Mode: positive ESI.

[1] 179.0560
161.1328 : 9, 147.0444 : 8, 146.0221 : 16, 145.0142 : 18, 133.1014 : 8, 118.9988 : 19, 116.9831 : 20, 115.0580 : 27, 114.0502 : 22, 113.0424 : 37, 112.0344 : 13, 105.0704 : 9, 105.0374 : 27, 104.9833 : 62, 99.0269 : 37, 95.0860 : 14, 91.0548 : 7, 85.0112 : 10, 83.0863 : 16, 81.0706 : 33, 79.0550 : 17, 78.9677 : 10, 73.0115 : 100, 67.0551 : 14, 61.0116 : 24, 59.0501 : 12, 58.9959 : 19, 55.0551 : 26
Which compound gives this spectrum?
Best ion formula, uncertain: C7H15OS2+. CE 27.5.
Assigned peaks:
- 145.0142: C6H9S2+
- 118.9988: C4H7S2+
- 116.9831: C4H5S2+
- 115.0580: C6H11S+
- 113.0424: C6H9S+
- 105.0374: C4H9OS+
- 104.9833: C3H5S2+
- 99.0269: C5H7S+
- 95.0860: C7H11+
- 91.0548: C7H7+
- 85.0112: C4H5S+
- 83.0863: C6H11+
- 81.0706: C6H9+
- 79.0550: C6H7+
- 78.9677: CH3S2+
- 73.0115: C3H5S+
- 67.0551: C5H7+
- 61.0116: C2H5S+
- 59.0501: C3H7O+
- 58.9959: C2H3S+
- 55.0551: C4H7+

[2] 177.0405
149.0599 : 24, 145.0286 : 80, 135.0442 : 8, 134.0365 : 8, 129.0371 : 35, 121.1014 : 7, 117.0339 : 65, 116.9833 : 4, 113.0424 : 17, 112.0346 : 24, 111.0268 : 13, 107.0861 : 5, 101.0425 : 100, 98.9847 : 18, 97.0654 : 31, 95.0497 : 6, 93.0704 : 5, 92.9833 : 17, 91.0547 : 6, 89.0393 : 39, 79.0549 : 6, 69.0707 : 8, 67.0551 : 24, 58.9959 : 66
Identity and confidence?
Losses from the precursor: CH4S to 129.0371. CE 27.5.

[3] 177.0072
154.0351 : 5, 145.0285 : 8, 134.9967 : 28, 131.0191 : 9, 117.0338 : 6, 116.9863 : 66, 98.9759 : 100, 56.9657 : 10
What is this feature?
Reads as calcium adduct ion (CaC4H9O5+). CE 27.5.

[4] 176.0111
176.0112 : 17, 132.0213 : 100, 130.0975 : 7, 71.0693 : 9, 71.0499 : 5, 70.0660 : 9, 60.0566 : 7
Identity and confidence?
Losses from the precursor: CO2 to 132.0213. CE 27.5.

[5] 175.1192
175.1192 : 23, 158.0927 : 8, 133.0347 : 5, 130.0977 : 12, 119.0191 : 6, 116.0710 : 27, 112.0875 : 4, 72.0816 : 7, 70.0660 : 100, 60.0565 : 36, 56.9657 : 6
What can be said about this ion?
[M+H]+ of C6H14N4O2, probably Arginine, NC(N)=NCCCC(N)C(=O)O. Class: Carboxylic acids and derivatives. CE 27.5.
Assigned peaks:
- 175.1192: C6H15N4O2+ (precursor)
- 158.0927: C6H12N3O2+
- 130.0977: C5H12N3O+
- 116.0710: C5H10NO2+
- 112.0875: C5H10N3+
- 72.0816: C4H10N+
- 70.0660: C4H8N+
Candidates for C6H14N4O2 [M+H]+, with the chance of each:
- Arginine, NC(N)=NCCCC(N)C(=O)O, p=0.85
- other, p=0.15

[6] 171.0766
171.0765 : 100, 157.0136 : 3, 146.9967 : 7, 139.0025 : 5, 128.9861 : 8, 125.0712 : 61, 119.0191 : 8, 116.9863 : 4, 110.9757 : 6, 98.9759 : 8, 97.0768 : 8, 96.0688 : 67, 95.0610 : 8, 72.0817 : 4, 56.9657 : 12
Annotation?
Best ion formula, uncertain: C7H11N2O3+. The call may need more than this one scan. CE 27.5.
Assigned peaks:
- 171.0765: C7H11N2O3+ (precursor)
- 125.0712: C6H9N2O+
- 97.0768: C5H9N2+
- 95.0610: C5H7N2+
- 72.0817: C4H10N+
Candidates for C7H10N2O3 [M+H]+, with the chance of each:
- 1-methyl-5-imidazolelactic acid, Cn1cncc1CC(O)C(=O)O, p=0.40
- 2-hydroxy-3-(1-methylimidazol-4-yl)propanoic acid, Cn1cnc(CC(O)C(=O)O)c1, p=0.05
- other, p=0.55

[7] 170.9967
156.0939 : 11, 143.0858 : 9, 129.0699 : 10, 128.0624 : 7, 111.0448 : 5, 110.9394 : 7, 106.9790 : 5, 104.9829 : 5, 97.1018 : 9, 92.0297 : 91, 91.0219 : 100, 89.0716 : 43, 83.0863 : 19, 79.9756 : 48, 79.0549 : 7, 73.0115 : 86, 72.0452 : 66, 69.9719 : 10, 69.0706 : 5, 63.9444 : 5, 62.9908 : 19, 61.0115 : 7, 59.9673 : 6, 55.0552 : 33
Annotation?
Not annotated. CE 27.5.

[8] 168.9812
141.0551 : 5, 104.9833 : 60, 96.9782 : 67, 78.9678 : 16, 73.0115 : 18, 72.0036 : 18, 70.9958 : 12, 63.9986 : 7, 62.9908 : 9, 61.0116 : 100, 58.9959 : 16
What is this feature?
Ion C4H9OS3+, likely [M+H]+ of C4H8OS3; structure open. CE 27.5.
Assigned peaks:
- 104.9833: C3H5S2+
- 96.9782: CH5OS2+
- 78.9678: CH3S2+
- 73.0115: C3H5S+
- 70.9958: C3H3S+
- 62.9908: CH3OS+
- 61.0116: C2H5S+
- 58.9959: C2H3S+
Candidates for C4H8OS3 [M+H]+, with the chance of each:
- CC=CSS[S+](C)[O-] (in silico), p=0.13
- other, p=0.87

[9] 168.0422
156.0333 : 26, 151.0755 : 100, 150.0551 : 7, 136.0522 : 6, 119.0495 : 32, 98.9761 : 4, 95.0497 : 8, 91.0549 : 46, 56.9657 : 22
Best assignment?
By mass alone: 95.0497 C6H7O+. CE 27.5.

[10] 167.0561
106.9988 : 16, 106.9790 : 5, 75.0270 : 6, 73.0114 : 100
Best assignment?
Ion C6H15OS2+, likely [M+H]+ of C6H14OS2; structure open. CE 27.5.
Assigned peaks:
- 106.9988: C3H7S2+
- 75.0270: C3H7S+
- 73.0114: C3H5S+
Candidates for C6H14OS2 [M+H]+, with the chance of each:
- S-propyl propanethiosulfinate, CCCS[S+]([O-])CCC, p=0.14
- CCCSSCC(C)O (in silico), p=0.08
- other, p=0.78

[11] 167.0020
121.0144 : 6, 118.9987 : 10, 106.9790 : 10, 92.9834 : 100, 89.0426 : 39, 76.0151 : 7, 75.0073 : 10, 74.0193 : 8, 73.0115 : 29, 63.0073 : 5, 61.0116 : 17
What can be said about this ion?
Ion C5H11S3+, likely [M+H]+ of C5H10S3; structure open. CE 27.5.
Assigned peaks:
- 121.0144: C4H9S2+
- 118.9987: C4H7S2+
- 92.9834: C2H5S2+
- 89.0426: C4H9S+
- 73.0115: C3H5S+
- 61.0116: C2H5S+
Candidates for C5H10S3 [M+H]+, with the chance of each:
- 3-(methylsulfanylmethyldisulfanyl)prop-1-ene, C=CCSSCSC, p=0.17
- other, p=0.83

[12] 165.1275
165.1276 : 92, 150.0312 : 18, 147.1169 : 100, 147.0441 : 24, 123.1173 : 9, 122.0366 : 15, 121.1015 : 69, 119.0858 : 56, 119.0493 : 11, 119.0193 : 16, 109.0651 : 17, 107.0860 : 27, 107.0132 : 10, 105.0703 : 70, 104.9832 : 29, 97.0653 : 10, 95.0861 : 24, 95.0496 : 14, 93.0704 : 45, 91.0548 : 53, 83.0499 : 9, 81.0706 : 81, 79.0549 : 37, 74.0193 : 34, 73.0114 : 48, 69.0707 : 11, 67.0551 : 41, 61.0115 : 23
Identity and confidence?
Ion C11H17O+, likely [M+H]+ of C11H16O; structure open. Class: Organooxygen compounds. CE 27.5.
Assigned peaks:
- 165.1276: C11H17O+ (precursor)
- 147.1169: C11H15+
- 123.1173: C9H15+
- 121.1015: C9H13+
- 119.0858: C9H11+
- 109.0651: C7H9O+
- 107.0860: C8H11+
- 105.0703: C8H9+
- 97.0653: C6H9O+
- 95.0861: C7H11+
- 95.0496: C6H7O+
- 93.0704: C7H9+
- 91.0548: C7H7+
- 83.0499: C5H7O+
- 81.0706: C6H9+
- 79.0549: C6H7+
- 69.0707: C5H9+
- 67.0551: C5H7+
Candidates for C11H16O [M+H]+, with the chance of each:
- bicyclo[5.3.1]undec-7-en-2-one, O=C1CCCCC2=CCCC1C2, p=0.10
- other, p=0.90

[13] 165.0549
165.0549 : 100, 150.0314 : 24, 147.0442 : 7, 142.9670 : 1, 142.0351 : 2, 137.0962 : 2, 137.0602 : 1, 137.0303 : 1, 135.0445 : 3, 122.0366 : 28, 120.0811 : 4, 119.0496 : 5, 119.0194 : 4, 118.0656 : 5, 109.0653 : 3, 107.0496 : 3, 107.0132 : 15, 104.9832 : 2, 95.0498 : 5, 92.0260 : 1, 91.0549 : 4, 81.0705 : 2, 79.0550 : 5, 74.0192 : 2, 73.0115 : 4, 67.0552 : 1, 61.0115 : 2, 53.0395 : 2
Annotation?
Losses from the precursor: H2O to 147.0442, CH2O2 to 119.0496, C2H2O3 to 91.0549, C3H2O3 to 79.0550. Formula candidates: C9H9O3+ (53% of fragment height). Under C9H9O3+: main product ions: 147.0442 C9H7O2+, 137.0602 C8H9O2+, 135.0445 C8H7O2+, 119.0496 C8H7O+, 109.0653 C7H9O+, 107.0496 C7H7O+, 95.0498 C6H7O+, 91.0549 C7H7+, 81.0705 C6H9+, 79.0550 C6H7+, 67.0552 C5H7+, 53.0395 C4H5+. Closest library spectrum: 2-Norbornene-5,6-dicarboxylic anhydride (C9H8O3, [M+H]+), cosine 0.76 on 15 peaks; too weak to name it. CE 27.5.

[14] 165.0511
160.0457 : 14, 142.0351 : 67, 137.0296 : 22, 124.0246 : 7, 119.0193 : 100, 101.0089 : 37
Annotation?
Reads as magnesium adduct ion (MgC6H9N2O2+). CE 27.5.

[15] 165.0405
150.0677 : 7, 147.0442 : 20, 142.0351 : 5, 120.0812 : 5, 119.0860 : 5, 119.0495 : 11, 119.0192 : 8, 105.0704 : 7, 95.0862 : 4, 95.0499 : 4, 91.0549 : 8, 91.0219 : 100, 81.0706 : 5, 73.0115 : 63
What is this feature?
Best ion formula, uncertain: C6H13OS2+. CE 27.5.
Assigned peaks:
- 91.0219: C3H7OS+
- 81.0706: C6H9+
- 73.0115: C3H5S+

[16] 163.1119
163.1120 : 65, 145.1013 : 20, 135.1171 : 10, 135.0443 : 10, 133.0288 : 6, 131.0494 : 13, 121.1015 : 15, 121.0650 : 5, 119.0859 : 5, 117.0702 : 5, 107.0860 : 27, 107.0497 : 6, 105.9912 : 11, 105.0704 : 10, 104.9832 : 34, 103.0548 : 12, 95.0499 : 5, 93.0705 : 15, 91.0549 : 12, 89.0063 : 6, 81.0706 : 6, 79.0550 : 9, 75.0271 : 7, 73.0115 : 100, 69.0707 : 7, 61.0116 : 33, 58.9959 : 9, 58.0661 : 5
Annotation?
Ion formula C11H15O+; adduct and structure open. Much of the strong signal is not assigned to this ion. CE 27.5.

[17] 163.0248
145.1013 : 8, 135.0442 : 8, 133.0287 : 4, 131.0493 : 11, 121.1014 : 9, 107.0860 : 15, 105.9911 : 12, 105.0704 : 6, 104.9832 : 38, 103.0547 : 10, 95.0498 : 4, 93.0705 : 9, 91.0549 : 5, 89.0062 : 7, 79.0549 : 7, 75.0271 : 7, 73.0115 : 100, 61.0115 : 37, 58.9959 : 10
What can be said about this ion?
Ion C6H11OS2+, likely [M+H]+ of C6H10OS2; structure open. CE 27.5.
Assigned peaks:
- 104.9832: C3H5S2+
- 95.0498: C6H7O+
- 89.0062: C3H5OS+
- 79.0549: C6H7+
- 75.0271: C3H7S+
- 73.0115: C3H5S+
- 61.0115: C2H5S+
- 58.9959: C2H3S+
Candidates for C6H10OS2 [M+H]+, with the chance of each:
- thiosulfinate, CC=CS[S+]([O-])C=CC, p=0.13
- C=CCOS(=S)C=CC, p=0.03
- other, p=0.84

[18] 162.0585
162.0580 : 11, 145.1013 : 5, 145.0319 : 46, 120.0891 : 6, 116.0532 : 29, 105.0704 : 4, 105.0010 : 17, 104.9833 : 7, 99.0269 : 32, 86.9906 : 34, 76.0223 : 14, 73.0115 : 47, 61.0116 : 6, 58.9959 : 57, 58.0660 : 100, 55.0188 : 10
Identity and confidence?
Ion C6H12NO2S+, likely [M+H]+ of C6H11NO2S; structure open. Class: Carboxylic acids and derivatives. CE 27.5.
Assigned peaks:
- 162.0580: C6H12NO2S+ (precursor)
- 145.0319: C6H9O2S+
- 116.0532: C5H10NS+
- 105.0010: C3H5O2S+
- 99.0269: C5H7S+
- 86.9906: C3H3OS+
- 76.0223: C2H6NS+
- 73.0115: C3H5S+
- 61.0116: C2H5S+
- 58.9959: C2H3S+
- 58.0660: C3H8N+
- 55.0188: C3H3O+
Candidates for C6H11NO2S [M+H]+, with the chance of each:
- CC1(C)NC(C(=O)O)CS1, p=0.36
- 2-ethyl-1,3-thiazolidine-4-carboxylic acid, CCC1NC(C(=O)O)CS1, p=0.16
- other, p=0.48

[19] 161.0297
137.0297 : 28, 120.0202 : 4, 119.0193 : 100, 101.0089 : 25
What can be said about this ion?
Reads as magnesium adduct ion (MgC4H9O5+). CE 27.5.

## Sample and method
Source given for the study: Allium macrostemon
MS platform: Q Exactive
Title: Reference metabolome of Allium macrostemon, several tissues, redundant spectra removed
